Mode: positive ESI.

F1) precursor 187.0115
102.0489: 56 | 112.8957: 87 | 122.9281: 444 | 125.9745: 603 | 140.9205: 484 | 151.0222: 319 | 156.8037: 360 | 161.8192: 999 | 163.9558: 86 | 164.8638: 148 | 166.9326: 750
Likely inorganic or metal-containing ion. RT = 102 s

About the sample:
Sample origin: Fungi
Mass spectrometer: amaZon X
Preparation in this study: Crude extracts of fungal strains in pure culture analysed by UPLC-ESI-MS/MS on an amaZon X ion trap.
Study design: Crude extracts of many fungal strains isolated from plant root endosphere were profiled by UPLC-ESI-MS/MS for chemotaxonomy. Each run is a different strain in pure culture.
Sample metadata: material: crude extract of pure fungal culture; method: UPLC-ESI-MS/MS, amaZon X; setting: root endosphere isolate
Project: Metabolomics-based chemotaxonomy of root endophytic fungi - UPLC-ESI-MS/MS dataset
